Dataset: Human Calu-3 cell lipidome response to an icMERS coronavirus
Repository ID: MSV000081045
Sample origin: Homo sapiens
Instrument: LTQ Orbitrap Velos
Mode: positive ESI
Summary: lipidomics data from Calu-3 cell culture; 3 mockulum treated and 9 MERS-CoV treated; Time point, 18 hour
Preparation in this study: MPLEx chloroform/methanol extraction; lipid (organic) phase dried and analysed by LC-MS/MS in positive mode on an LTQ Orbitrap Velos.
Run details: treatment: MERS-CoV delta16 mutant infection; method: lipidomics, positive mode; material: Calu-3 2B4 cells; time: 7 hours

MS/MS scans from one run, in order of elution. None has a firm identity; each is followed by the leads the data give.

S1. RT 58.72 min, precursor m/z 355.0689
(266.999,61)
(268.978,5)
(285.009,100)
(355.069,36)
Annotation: Likely siloxane background ion.

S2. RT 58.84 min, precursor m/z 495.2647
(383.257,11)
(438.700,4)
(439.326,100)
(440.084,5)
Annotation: Ion formula C30H40O4P+; adduct and structure open. A better scan would help confirm this. Much of the strong signal is not assigned to this ion.

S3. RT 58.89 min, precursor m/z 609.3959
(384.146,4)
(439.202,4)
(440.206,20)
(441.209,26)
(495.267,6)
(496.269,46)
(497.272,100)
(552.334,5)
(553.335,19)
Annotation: Losses from the precursor: C4H8 to 553.335. Best ion formula, uncertain: C38H56O4P+. What was isolated is the M+2 isotope of that ion.

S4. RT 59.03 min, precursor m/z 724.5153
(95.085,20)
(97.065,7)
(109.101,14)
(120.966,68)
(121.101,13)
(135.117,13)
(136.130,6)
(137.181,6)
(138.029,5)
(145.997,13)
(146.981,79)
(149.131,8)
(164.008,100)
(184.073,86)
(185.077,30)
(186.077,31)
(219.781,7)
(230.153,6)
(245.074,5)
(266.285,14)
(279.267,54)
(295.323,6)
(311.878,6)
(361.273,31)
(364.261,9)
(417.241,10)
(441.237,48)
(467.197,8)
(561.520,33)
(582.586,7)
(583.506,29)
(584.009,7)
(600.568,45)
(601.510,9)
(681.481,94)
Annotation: Low-mass fragments fit 135.117 C10H15+, 109.101 C8H13+, 95.085 C7H11+. No formula scored well. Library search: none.

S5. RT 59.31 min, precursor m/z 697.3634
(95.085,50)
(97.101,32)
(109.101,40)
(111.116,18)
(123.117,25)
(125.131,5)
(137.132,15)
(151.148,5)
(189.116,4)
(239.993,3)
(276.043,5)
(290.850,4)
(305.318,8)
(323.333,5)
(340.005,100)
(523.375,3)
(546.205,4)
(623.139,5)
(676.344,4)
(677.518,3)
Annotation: Low-mass fragments fit 109.101 C8H13+, 97.101 C7H13+, 95.085 C7H11+. No formula scored well. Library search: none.

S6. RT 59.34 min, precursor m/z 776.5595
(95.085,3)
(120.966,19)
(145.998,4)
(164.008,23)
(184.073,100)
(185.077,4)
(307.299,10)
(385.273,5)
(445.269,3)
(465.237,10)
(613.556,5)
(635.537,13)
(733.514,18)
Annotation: Best ion formula, uncertain: C45H79NO7P+. A better scan would help confirm this.

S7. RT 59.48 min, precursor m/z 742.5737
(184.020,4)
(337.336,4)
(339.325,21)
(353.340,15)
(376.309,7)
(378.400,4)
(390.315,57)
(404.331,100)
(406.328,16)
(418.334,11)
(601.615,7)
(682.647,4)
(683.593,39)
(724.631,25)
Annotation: Best ion formula, uncertain: C42H81NO7P+. A better scan would help confirm this.

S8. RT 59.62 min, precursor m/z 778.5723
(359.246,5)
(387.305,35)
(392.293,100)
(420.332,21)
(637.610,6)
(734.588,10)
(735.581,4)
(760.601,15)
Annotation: Best ion formula, uncertain: C45H81NO7P+.

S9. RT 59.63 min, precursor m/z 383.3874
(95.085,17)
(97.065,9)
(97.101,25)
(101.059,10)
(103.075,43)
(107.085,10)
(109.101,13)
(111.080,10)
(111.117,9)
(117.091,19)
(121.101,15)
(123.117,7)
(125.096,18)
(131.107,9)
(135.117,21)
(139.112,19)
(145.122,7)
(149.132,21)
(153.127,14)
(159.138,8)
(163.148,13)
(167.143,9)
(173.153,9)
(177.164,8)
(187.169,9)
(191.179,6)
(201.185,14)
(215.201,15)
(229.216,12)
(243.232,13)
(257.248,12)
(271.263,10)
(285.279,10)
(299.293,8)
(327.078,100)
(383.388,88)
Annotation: Fragments: 135.117 C10H15+, 103.075 C5H11O2+, 97.101 C7H13+. C25H51O2+; most likely C25H50O2 as [M+H]+. No structure assigned. Class: Fatty Acyls.
Possible structures for C25H50O2 [M+H]+ (probability): Methyl tetracosanoate, CCCCCCCCCCCCCCCCCCCCCCCC(=O)OC (38%); none of these (62%)

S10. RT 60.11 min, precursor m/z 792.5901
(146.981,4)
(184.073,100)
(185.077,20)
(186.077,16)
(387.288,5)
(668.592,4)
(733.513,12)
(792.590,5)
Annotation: C46H83NO7P+; most likely C46H82NO7P as [M+H]+. No structure assigned. Class: Glycerophospholipids. A better scan would help confirm this.

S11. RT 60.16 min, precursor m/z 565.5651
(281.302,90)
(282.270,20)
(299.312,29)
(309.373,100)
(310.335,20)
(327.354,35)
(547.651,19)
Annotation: Ion formula C36H73N2O2+; adduct and structure open. A better scan would help confirm this. Much of the strong signal is not assigned to this ion.

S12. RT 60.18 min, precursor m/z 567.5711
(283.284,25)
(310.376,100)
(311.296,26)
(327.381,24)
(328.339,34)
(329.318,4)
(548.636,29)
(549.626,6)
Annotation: Best ion formula, uncertain: C36H73N2O2+. What was isolated is the M+2 isotope of that ion.

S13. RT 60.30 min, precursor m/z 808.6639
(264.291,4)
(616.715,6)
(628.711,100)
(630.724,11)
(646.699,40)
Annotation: Ion formula C48H90NO8+; adduct and structure open. A better scan would help confirm this. Much of the strong signal is not assigned to this ion.

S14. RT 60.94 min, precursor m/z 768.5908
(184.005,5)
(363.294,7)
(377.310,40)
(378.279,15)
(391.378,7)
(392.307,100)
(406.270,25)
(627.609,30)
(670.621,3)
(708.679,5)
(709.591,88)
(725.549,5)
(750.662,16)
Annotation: Best ion formula, uncertain: C44H83NO7P+. A better scan would help confirm this.

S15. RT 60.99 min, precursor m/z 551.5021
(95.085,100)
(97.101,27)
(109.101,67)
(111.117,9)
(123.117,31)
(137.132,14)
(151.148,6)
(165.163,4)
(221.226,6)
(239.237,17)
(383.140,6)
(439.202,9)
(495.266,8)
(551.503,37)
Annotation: Fragments: 239.237 C16H31O+, 137.132 C10H17+, 123.117 C9H15+, 109.101 C8H13+, 97.101 C7H13+, 95.085 C7H11+. Ion formula C35H67O4+; adduct and structure open. Class: Glycerolipids.

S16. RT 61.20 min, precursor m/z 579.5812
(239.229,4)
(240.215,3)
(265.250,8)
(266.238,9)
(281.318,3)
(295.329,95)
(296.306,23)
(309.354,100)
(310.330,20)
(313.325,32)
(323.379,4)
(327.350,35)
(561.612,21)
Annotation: Ion formula C37H75N2O2+; adduct and structure open. A better scan would help confirm this.
